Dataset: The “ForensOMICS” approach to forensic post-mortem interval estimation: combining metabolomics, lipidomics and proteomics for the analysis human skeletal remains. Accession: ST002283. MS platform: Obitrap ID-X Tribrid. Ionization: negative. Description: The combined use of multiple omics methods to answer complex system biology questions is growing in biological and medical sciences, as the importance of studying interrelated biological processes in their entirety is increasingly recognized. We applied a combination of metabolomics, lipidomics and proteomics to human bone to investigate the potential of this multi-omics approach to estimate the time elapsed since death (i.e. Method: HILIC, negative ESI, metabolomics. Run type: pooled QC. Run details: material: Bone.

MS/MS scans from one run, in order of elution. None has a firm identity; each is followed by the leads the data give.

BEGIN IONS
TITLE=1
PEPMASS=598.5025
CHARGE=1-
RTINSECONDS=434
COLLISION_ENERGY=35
554.5097 100 C34H68NO4- loss of CO2
554.3691 18
554.3248 10
480.2929 11
464.2714 15
397.4364 8 C27H57O-
310.2733 7 C19H36NO2-
277.9754 8
247.2340 7
207.8860 7
162.0242 7
151.8392 6
142.1878 6
122.0931 7
122.0874 6
113.8446 6
END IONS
The ion is C35H68NO6-. Class: Sphingolipids. A better scan would help confirm this.

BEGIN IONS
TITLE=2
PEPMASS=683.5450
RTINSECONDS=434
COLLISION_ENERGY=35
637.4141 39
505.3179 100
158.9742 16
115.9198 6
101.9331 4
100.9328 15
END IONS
Tentative composition C40H75O8-. Some main peaks are unassigned, so the spectrum may be mixed. The spectrum may be mixed.

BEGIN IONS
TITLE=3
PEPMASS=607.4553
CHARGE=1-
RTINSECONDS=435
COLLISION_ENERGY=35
607.4552 17 C36H63O7- precursor
561.4862 64
504.3435 9
337.1641 50 C18H25O6-
297.2422 8 C18H33O3-
291.1222 13 C16H19O5-
281.2473 100 C18H33O2-
280.0938 8
279.2316 30 C18H31O2-
247.1329 14 C15H19O3-
223.1329 21 C13H19O3-
219.1379 9 C14H19O2-
195.1381 5 C12H19O2-
END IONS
C36H63O7-; most likely C36H64O7 as [M-H]-. No structure assigned.
